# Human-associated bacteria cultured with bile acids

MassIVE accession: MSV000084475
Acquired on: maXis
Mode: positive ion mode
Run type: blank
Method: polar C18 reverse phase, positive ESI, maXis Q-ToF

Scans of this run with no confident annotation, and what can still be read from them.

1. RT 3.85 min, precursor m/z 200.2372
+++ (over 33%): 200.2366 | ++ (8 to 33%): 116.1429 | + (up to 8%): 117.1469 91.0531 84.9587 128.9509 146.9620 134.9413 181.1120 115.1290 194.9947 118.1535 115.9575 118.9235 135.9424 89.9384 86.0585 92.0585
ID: Composition C13H30N+; not identified further.

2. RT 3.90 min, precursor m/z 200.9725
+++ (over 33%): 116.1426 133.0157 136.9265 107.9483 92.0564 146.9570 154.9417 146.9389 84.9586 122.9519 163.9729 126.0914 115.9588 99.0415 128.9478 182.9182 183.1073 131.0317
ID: Likely inorganic or metal-containing ion.

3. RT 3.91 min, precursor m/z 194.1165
+++ (over 33%): 135.0436 [C8H7O2+ (C3H9N lost)] 107.0492 [C7H7O+ (C4H9NO lost)] | ++ (8 to 33%): 84.9594 194.1196 [precursor] 188.9276 | + (up to 8%): 172.9517 98.0627 99.0797 [C6H11O+ (C5H5NO lost)] 154.9381 152.9129 156.9758 159.9397 105.0714 131.9228 169.9998 183.9133 170.9127 121.0766
ID: Composition C11H16NO2+; not identified further. This scan alone may not settle the call.
Possible structures for C11H16NO2 [M]+ (probability): (4-carboxyphenyl)methyl-trimethylazanium, C[N+](C)(C)Cc1ccc(C(=O)O)cc1, p=0.24; something else, p=0.76

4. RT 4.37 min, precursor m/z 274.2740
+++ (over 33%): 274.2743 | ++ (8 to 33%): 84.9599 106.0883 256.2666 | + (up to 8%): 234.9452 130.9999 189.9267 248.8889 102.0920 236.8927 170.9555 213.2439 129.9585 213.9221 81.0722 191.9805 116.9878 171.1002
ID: Ion formula probably C16H36NO2+.

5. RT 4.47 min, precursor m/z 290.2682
+++ (over 33%): 242.2468 [C15H32NO+ (CH4O2 lost)] 290.2717 [precursor] | ++ (8 to 33%): 88.0779 84.9602 243.2541 115.9582 111.0538 122.0800 275.9790 164.9290 145.0490 207.0158 118.0830 | + (up to 8%): 84.0840 184.0113 203.0012 264.9176 90.0538
ID: Composition C16H36NO3+; not identified further. This scan alone may not settle the call.

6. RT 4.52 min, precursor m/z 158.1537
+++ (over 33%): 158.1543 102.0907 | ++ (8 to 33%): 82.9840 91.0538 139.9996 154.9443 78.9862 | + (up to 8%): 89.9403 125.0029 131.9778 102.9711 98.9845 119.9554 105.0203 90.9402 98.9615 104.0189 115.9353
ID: C9H20NO+; most likely C9H19NO as [M+H]+. No structure assigned.

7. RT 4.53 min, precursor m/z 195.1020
+++ (over 33%): 135.0442 [C8H7O2+ (C3H8O lost)] 107.0505 | ++ (8 to 33%): 136.0491 155.0035 91.0555 | + (up to 8%): 79.0541 [C6H7+] 108.0513 95.0906 183.0693 142.9519 154.9491 174.9825 188.9243 86.9513 105.9585 114.1313 180.9140 168.9186
ID: C11H15O3+; most likely C11H14O3 as [M+H]+. No structure assigned. This scan alone may not settle the call.

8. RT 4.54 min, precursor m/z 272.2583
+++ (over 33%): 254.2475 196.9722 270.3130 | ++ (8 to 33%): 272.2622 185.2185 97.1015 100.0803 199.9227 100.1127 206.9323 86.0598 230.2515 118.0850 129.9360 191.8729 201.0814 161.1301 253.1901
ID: Composition C16H34NO2+; not identified further. Much of the strong signal is not assigned to this ion.

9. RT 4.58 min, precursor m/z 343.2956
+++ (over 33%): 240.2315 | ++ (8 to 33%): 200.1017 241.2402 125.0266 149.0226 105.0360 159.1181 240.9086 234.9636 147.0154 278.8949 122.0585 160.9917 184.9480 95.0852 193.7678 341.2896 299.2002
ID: Composition C19H39N2O3+; not identified further.

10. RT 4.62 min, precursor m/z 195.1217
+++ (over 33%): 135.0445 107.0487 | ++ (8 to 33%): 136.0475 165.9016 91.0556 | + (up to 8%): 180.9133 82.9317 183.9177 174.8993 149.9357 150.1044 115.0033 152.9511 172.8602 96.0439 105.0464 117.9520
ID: Ion formula probably C11H16NO2+. What was isolated is the M+1 isotope of that ion.

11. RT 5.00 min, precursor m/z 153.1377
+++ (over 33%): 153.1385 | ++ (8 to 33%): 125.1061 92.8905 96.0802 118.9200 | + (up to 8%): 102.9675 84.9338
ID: Ion formula probably C9H17N2+. This scan alone may not settle the call.

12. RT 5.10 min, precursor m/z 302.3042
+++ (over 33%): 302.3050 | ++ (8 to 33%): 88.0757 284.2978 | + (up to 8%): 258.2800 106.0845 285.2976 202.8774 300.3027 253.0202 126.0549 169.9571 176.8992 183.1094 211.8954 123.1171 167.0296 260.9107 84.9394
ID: Ion formula probably C18H40NO2+.

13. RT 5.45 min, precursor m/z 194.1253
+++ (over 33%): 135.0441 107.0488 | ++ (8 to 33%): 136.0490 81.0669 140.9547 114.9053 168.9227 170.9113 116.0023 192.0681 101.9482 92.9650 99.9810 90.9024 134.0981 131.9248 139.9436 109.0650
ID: Unassigned.

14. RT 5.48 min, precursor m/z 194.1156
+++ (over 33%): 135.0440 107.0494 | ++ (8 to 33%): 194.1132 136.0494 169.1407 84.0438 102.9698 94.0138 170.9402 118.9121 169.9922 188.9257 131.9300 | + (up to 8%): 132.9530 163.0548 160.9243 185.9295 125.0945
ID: By mass alone: 84.0438 C4H6NO+.

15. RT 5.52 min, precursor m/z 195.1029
+++ (over 33%): 135.0437 [C8H7O2+ (C3H8O lost)] 107.0485 [C7H7O+ (C4H8O2 lost)] | ++ (8 to 33%): 108.0536 121.0303 95.0484 [C6H7O+] 140.9531 172.9449 170.9599 136.9320 119.9485 154.9393 113.1222 120.9893 186.9409 85.9448 | + (up to 8%): 111.9674 115.0533 [C9H7+ (C2H8O3 lost)] 149.0585
ID: C11H15O3+; most likely C11H14O3 as [M+H]+. No structure assigned. This scan alone may not settle the call.

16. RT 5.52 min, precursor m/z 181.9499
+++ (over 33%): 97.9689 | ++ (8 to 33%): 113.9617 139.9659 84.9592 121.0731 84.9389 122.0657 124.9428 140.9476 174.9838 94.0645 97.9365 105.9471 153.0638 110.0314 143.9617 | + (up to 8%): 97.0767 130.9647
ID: Likely inorganic or metal-containing ion.

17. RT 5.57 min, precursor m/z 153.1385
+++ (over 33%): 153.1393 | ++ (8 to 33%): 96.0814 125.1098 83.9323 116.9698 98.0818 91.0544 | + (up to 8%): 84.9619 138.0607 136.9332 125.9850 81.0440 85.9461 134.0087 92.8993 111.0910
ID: Composition C9H17N2+; not identified further.

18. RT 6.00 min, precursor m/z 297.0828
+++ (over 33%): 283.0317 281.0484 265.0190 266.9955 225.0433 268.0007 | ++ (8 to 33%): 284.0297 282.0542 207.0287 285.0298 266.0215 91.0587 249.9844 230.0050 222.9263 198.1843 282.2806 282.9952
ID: Likely siloxane background ion. This scan alone may not settle the call.

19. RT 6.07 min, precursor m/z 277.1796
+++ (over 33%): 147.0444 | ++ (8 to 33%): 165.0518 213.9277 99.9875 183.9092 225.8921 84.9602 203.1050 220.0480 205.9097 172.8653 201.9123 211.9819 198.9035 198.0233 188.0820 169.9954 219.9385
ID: Ion formula probably C17H25O3+. Much of the strong signal is not assigned to this ion.

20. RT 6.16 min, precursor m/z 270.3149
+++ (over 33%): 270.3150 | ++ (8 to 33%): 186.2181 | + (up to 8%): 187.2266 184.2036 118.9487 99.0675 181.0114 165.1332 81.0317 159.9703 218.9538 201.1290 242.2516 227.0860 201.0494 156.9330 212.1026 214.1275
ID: Ion formula probably C18H40N+.

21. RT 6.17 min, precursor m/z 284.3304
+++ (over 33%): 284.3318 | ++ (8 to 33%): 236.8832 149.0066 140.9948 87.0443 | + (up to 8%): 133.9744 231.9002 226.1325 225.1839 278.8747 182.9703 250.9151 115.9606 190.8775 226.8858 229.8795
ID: Ion formula probably C19H42N+. This scan alone may not settle the call.

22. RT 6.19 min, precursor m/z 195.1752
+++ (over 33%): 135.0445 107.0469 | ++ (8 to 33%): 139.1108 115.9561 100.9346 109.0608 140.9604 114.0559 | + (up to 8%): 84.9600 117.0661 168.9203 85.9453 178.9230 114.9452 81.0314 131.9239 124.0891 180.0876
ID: Composition C13H23O+; not identified further. This scan alone may not settle the call. Much of the strong signal is not assigned to this ion.

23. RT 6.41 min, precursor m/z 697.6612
+++ (over 33%): 360.3251 | ++ (8 to 33%): 361.3424 [C23H46NaO+] 184.0714 362.3366 547.1479 192.1109 276.0435 385.1885 252.8745 620.4666 234.8421 468.1651 | + (up to 8%): 318.9983 249.1063 469.1971 487.0815 612.0655 680.8623
ID: Ion formula probably C44H86N2NaO2+. This scan alone may not settle the call.

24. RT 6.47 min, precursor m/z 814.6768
+++ (over 33%): 264.2691 [C18H34N+] | ++ (8 to 33%): 616.6034 [C41H78NO2+] 282.2787 [C18H36NO+] 252.2706 265.2742 796.6793 634.6030 [C45H78O+•] 635.6277 604.6002 [C40H78NO2+] 617.6077 266.2774 | + (up to 8%): 283.2834 605.6256 [C41H81O2+] 184.0725 618.5964 [C44H76N+] 797.6598 370.3587 95.0876
ID: Probably HexCer 41:1;O3, C47H91NO9, as [M+H]+.

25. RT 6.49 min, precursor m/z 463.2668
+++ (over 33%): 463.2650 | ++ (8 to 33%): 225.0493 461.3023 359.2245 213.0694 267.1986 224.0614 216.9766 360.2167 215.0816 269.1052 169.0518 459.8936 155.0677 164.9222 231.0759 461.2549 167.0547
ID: Ion formula probably C24H40NaO7+. This scan alone may not settle the call.
